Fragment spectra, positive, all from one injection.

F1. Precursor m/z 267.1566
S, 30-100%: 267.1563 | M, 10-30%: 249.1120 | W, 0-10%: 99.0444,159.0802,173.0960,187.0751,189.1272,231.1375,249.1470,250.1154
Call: Composition C13H24NaO4+; not identified further. This ion alone may not settle the call. It comes off at 2.5 min.

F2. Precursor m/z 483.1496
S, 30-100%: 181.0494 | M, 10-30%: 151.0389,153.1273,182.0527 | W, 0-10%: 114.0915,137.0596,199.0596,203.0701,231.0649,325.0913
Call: [M+H]+ of C22H26O12; a weak lead is 4-Hydroxy-2-methoxyphenol 1-O-(6-O-syringoyl)glucoside, COc1cc(O)ccc1OC1OC(COC(=O)c2cc(OC)c(O)c(OC)c2)C(O)C(O)C1O or something close to it. Class: Tannins. Estimated probability 0.51. It comes off at 2.6 min.
Chance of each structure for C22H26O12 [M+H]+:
COc1cc(OC2OC(COC(=O)c3cc(OC)c(O)c(OC)c3)C(O)C(O)C2O)ccc1O 13%
4-Hydroxy-2-methoxyphenol 1-O-(6-O-syringoyl)glucoside, COc1cc(O)ccc1OC1OC(COC(=O)c2cc(OC)c(O)c(OC)c2)C(O)C(O)C1O 7%
none of these 80%
Assigned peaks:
231.0649: C13H11O4+
181.0494: C9H9O4+
153.1273: C10H17O+
151.0389: C8H7O3+
137.0596: C8H9O2+

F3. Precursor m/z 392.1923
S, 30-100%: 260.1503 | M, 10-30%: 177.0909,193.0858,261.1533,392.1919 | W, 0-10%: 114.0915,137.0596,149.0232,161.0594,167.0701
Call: Probably not a sample metabolite as such: magnesium adduct ion, MgC16H33N2O5Cl+. Estimated probability 0.54. It comes off at 2.6 min.

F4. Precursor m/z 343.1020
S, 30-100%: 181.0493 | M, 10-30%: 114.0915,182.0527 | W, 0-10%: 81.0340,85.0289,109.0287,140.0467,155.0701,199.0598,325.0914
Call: [M+H-H2O]+ of C15H20O10; a weak lead is COc1cc(C(=O)OCC2OC(O)C(O)C(O)C2O)cc(OC)c1O or something close to it. Estimated probability 0.58. It comes off at 2.6 min.
Chance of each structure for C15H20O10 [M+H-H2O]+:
COc1cc(C(=O)OCC2OC(O)C(O)C(O)C2O)cc(OC)c1O 58%
Benzoic acid + 1O, 2MeO, O-Hex, COc1cc(C(=O)OC2OC(CO)C(O)C(O)C2O)cc(OC)c1O 5%
none of these 37%
Assigned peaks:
325.0914: C15H17O8+ loss of H2O
181.0493: C9H9O4+
155.0701: C8H11O3+
81.0340: C5H5O+

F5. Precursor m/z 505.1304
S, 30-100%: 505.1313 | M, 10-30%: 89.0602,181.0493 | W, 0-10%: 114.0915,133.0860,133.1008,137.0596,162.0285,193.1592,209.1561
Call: [M+Na]+ of C22H26O12; a weak lead is 4-Hydroxy-2-methoxyphenol 1-O-(6-O-syringoyl)glucoside, COc1cc(O)ccc1OC1OC(COC(=O)c2cc(OC)c(O)c(OC)c2)C(O)C(O)C1O or something close to it. Class: Tannins. Estimated probability 0.52. It comes off at 2.6 min.
Chance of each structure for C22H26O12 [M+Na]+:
4-Hydroxy-2-methoxyphenol 1-O-(6-O-syringoyl)glucoside, COc1cc(O)ccc1OC1OC(COC(=O)c2cc(OC)c(O)c(OC)c2)C(O)C(O)C1O 20%
COc1cc(OC2OC(COC(=O)c3cc(OC)c(O)c(OC)c3)C(O)C(O)C2O)ccc1O 16%
none of these 64%
Assigned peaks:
505.1313: precursor
193.1592: C13H21O+
181.0493: C9H9O4+
162.0285: C7H7NaO3+•
137.0596: C8H9O2+
133.1008: C10H13+
133.0860: C6H13O3+
89.0602: C4H9O2+

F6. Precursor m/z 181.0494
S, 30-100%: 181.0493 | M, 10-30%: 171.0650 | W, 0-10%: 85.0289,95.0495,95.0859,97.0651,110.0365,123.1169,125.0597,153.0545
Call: Composition C9H9O4+; not identified further. Estimated probability 0.99. It comes off at 2.6 min.
Assigned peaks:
181.0493: precursor
153.0545: C8H9O3+ loss of CO
125.0597: C7H9O2+ loss of C2O2
110.0365: C6H6O2+•
97.0651: C6H9O+ loss of C3O3
95.0495: C6H7O+ loss of C3H2O3
85.0289: C4H5O2+ loss of C5H4O2

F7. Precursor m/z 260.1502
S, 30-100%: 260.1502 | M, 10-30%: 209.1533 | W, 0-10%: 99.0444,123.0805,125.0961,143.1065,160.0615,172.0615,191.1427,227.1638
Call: Best ion formula, uncertain: C12H22NO5+. This scan alone may not settle the call. It comes off at 2.6 min.

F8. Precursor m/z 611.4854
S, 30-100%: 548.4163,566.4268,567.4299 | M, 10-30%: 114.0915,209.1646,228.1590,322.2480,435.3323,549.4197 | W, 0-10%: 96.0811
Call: Precursor loses C2H7N to 566.4268. By mass alone: 114.0915 C6H12NO+, 96.0811 C6H10N+. It comes off at 2.6 min.

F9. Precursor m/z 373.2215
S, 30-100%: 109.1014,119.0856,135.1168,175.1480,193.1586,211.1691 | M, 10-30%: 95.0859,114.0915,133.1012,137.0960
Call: Ion C19H33O7+, likely [M+H]+ of C19H32O7; structure open. Estimated probability 0.98. It comes off at 2.6 min.
Chance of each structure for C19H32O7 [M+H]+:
CC1=CC(=O)CC(C)(C)C1CCC(C)OC1OC(CO)C(O)C(O)C1O 12%
none of these 88%
Assigned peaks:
211.1691: C13H23O2+
193.1586: C13H21O+
175.1480: C13H19+
137.0960: C9H13O+
135.1168: C10H15+
133.1012: C10H13+
119.0856: C9H11+
109.1014: C8H13+
95.0859: C7H11+

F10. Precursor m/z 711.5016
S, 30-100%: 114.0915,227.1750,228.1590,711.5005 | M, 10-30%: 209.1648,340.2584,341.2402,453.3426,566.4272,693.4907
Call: Best ion formula, uncertain: C36H67N6O8+. Estimated probability 0.60. It comes off at 2.7 min.
Chance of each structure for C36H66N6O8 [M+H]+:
NC(=O)CCCCCNC(=O)CCCCCNC(=O)CCCCCNC(=O)CCCCCNC(=O)CCCCCNC(=O)CCCCC(=O)O (in silico) 10%
none of these 90%
Assigned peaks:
711.5005: precursor
693.4907: C36H65N6O7+ loss of H2O
566.4272: C30H56N5O5+
341.2402: C13H33N4O6+
340.2584: C18H34N3O3+
228.1590: C12H22NO3+
227.1750: C12H23N2O2+
209.1648: C12H21N2O+
114.0915: C6H12NO+

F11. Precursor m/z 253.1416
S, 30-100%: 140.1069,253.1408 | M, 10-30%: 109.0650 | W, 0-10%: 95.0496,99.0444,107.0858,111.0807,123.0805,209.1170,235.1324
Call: Precursor loses H2O to 235.1324. By mass alone: 111.0807 C7H11O+, 99.0444 C5H7O2+. It comes off at 2.7 min.

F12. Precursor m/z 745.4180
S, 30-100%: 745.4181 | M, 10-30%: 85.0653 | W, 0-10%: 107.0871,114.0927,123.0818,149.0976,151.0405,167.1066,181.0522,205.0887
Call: Likely HO-PEG16-OH, OCCOCCOCCOCCOCCOCCOCCOCCOCCOCCOCCOCCOCCOCCOCCOCCO (C32H66O17, [M+Na]+). Class: Organooxygen compounds. This ion alone may not settle the call. Estimated probability 0.78. It comes off at 2.7 min.
Assigned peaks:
745.4181: precursor
167.1066: C10H15O2+
85.0653: C5H9O+

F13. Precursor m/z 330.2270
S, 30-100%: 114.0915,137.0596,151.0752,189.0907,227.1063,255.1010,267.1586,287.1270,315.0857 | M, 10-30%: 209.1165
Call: Best ion formula, uncertain: C17H32NO5+. It comes off at 2.7 min.

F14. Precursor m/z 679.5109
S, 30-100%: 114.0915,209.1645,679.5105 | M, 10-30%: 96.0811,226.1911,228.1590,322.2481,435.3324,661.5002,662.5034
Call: Best ion formula, uncertain: C36H67N6O6+. This scan alone may not settle the call. Estimated probability 0.88. It comes off at 2.7 min.
Assigned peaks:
679.5105: precursor
661.5002: C36H65N6O5+ loss of H2O
435.3324: C24H43N4O3+
322.2481: C18H32N3O2+
228.1590: C12H22NO3+
226.1911: C12H24N3O+
209.1645: C12H21N2O+
114.0915: C6H12NO+
96.0811: C6H10N+

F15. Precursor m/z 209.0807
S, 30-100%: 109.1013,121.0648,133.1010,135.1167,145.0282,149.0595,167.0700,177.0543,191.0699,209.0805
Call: [M+H]+ of C11H12O4; best candidate, uncertain: Sinapaldehyde, COc1cc(C=CC=O)cc(OC)c1O. Estimated probability 0.53. It comes off at 2.8 min.
Chance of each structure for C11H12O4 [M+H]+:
Sinapaldehyde, COc1cc(C=CC=O)cc(OC)c1O 53%
none of these 47%
Assigned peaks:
209.0805: precursor
191.0699: C11H11O3+ loss of H2O
177.0543: C10H9O3+ loss of CH4O
167.0700: C9H11O3+ loss of C2H2O
149.0595: C9H9O2+ loss of C2H4O2
145.0282: C9H5O2+ loss of C2H8O2
121.0648: C8H9O+ loss of C3H4O3
109.1013: C8H13+ loss of C3O4

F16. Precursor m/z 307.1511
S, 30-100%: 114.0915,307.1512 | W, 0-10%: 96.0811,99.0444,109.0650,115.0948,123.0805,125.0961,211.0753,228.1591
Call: Ion C15H24NaO5+, likely [M+Na]+ of C15H24O5; structure open. It comes off at 2.8 min.

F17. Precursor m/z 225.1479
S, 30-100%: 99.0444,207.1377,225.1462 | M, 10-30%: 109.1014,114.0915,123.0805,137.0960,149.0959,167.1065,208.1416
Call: Ion C13H21O3+, likely [M+H]+ of C13H20O3; structure open. Estimated probability 0.90. It comes off at 2.8 min.
Assigned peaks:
225.1462: precursor
207.1377: C13H19O2+ loss of H2O
167.1065: C10H15O2+ loss of C3H6O
149.0959: C10H13O+ loss of C3H8O2
137.0960: C9H13O+ loss of C4H8O2
109.1014: C8H13+
99.0444: C5H7O2+

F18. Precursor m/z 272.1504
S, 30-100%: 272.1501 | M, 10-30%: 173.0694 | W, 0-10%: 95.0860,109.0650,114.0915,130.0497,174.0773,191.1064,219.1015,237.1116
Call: [M+H]+ of C14H17N5O; best candidate, uncertain: 1,N6-4-Oxo-(2E)-nonenal-adenine, CCCCCC(=O)Cc1cnc2c3[nH]cnc3ncn12. Estimated probability 0.67. It comes off at 2.8 min.
Chance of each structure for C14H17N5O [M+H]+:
1,N6-4-Oxo-(2E)-nonenal-adenine, CCCCCC(=O)Cc1cnc2c3[nH]cnc3ncn12 67%
none of these 33%
Assigned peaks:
272.1501: precursor
174.0773: C8H8N5+ loss of C6H10O
173.0694: C8H7N5+•
114.0915: C6H12NO+
109.0650: C7H9O+
95.0860: C7H11+

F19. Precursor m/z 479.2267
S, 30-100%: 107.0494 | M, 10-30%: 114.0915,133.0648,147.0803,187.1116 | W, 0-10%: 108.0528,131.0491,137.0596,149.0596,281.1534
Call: [M+H]+ of C25H34O9; a weak lead is OCC1OC(OC(CCc2ccc(O)cc2)CC(O)CCc2ccc(O)cc2)C(O)C(O)C1O or something close to it. Estimated probability 0.51. It comes off at 2.8 min.
Chance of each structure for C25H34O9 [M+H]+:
OCC1OC(OC(CCc2ccc(O)cc2)CC(O)CCc2ccc(O)cc2)C(O)C(O)C1O 19%
none of these 81%
Assigned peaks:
281.1534: C19H21O2+
187.1116: C13H15O+
149.0596: C9H9O2+
147.0803: C10H11O+
137.0596: C8H9O2+
133.0648: C9H9O+
131.0491: C9H7O+
107.0494: C7H7O+

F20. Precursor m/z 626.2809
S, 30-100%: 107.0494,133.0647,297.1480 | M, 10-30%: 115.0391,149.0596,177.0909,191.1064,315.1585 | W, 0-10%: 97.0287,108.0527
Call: [M+NH4]+ of C30H40O13; a weak lead is O=C(CCc1ccc(O)cc1)CC(CCc1ccc(O)cc1)OC1OCC(O)C(OC2OC(CO)C(O)C(O)C2O)C1O or something close to it. Class: Diarylheptanoids. Estimated probability 0.53. It comes off at 2.8 min.
Chance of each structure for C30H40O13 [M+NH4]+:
O=C(CCc1ccc(O)cc1)CC(CCc1ccc(O)cc1)OC1OC(CO)C(O)C(O)C1OC1OCC(O)(CO)C1O 5%
O=C(CCc1ccc(O)cc1)CC(CCc1ccc(O)cc1)OC1OC(COC2OC(CO)C(O)C2O)C(O)C(O)C1O 4%
O=C(CCc1ccc(O)cc1)CC(CCc1ccc(O)cc1)OC1OC(COC2OCC(O)(CO)C2O)C(O)C(O)C1O 4%
O=C(CCc1ccc(O)cc1)CC(CCc1ccc(O)cc1)OC1OCC(O)C(OC2OC(CO)C(O)C(O)C2O)C1O 3%
none of these 84%
Assigned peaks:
315.1585: C19H23O4+
297.1480: C19H21O3+
191.1064: C12H15O2+
177.0909: C11H13O2+
149.0596: C9H9O2+
133.0647: C9H9O+
115.0391: C5H7O3+
107.0494: C7H7O+
97.0287: C5H5O2+

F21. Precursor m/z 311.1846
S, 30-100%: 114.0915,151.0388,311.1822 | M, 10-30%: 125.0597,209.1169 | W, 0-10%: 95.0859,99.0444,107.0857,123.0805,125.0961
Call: Best ion formula, uncertain: C17H27O5+. May be an in-source fragment. It comes off at 2.8 min.

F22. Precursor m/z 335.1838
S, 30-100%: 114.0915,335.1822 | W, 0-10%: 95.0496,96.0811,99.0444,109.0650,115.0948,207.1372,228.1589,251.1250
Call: Best ion formula, uncertain: C17H28NaO5+. This scan alone may not settle the call. Much of the strong signal is not assigned to this ion. It comes off at 2.9 min.

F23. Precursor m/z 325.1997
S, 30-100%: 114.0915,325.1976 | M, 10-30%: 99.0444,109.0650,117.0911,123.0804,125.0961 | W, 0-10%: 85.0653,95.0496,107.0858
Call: By mass alone: 117.0911 C6H13O2+, 114.0915 C6H12NO+, 109.0650 C7H9O+, 107.0858 C8H11+, 99.0444 C5H7O2+, 95.0496 C6H7O+, 85.0653 C5H9O+. It comes off at 2.9 min.

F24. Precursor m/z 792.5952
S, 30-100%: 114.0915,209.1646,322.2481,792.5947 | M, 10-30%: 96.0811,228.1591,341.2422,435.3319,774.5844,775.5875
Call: Precursor loses H2O to 774.5844. By mass alone: 114.0915 C6H12NO+, 96.0811 C6H10N+. It comes off at 2.9 min.

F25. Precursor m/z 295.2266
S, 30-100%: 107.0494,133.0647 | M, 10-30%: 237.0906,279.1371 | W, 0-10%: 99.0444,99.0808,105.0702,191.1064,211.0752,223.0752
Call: Ion C18H31O3+, likely [M+H]+ of C18H30O3; structure open. Estimated probability 0.86. It comes off at 2.9 min.
Assigned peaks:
133.0647: C9H9O+
107.0494: C7H7O+
105.0702: C8H9+
99.0808: C6H11O+
99.0444: C5H7O2+

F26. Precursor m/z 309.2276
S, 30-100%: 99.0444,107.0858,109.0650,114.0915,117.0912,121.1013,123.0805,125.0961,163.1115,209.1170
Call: Ion C15H33O6+, likely [M+H]+ of C15H32O6; structure open. Class: Organooxygen compounds. This scan alone may not settle the call. Estimated probability 0.87. It comes off at 2.9 min.
Chance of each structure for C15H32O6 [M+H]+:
PPG (5), CC(O)COC(C)COC(C)COC(C)COC(C)CO 24%
OCCCOCCCOCCCOCCCOCCCO 5%
CC(O)COCC(C)OC(C)COCC(C)OC(C)CO 3%
none of these 68%
Assigned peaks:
163.1115: C11H15O+
117.0912: C6H13O2+
109.0650: C7H9O+
107.0858: C8H11+
99.0444: C5H7O2+

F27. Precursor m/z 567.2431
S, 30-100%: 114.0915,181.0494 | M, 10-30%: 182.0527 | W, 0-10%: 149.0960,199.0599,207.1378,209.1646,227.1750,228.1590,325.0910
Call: Best ion formula, uncertain: C28H39O12+. This scan alone may not settle the call. Estimated probability 0.82. It comes off at 2.9 min.
Assigned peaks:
325.0910: C15H17O8+
207.1378: C13H19O2+
199.0599: C9H11O5+
181.0494: C9H9O4+
149.0960: C10H13O+

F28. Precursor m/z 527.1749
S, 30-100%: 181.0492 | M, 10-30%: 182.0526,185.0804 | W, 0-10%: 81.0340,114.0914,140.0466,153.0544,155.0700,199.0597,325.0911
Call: [M+H]+ of C24H30O13; a weak lead is COc1cc(C(=O)OCC2OC(Oc3cc(OC)c(OC)c(OC)c3)C(O)C(O)C2O)cc(OC)c1O or something close to it. Class: Tannins. Estimated probability 0.53. It comes off at 2.9 min.
Chance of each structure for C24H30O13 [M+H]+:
COc1cc(C(=O)OCC2OC(Oc3cc(OC)c(OC)c(OC)c3)C(O)C(O)C2O)cc(OC)c1O 12%
COc1cc(OC)c(OC2OC(COC(=O)c3cc(OC)c(O)c(OC)c3)C(O)C(O)C2O)c(OC)c1 (in silico) 4%
none of these 84%
Assigned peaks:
325.0911: C15H17O8+
199.0597: C9H11O5+
185.0804: C9H13O4+
181.0492: C9H9O4+
155.0700: C8H11O3+
153.0544: C8H9O3+

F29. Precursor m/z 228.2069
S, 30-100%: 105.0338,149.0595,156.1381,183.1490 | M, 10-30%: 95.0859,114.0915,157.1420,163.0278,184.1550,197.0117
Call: Best ion formula, uncertain: C12H26N3O+. This scan alone may not settle the call. Estimated probability 0.84. It comes off at 2.9 min.
Assigned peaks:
183.1490: C10H19N2O+ loss of C2H7N
156.1381: C9H18NO+ loss of C3H8N2
114.0915: C6H12NO+
105.0338: C7H5O+
95.0859: C7H11+

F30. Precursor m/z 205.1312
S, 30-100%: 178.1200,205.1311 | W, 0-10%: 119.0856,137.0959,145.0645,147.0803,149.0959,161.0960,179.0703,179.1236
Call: Best ion formula, uncertain: C10H18N2NaO+. Estimated probability 0.85. It comes off at 2.9 min.
Assigned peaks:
205.1311: precursor
178.1200: C9H17NNaO+ loss of HCN
149.0959: C10H13O+ loss of H5N2Na

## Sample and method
Listed for the study as a whole: Homo sapiens, environmental samples
Acquired on: Orbitrap (Q-Exactive)
Preparation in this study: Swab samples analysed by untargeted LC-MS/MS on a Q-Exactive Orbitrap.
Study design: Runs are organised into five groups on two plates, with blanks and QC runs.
Material: swab
MassIVE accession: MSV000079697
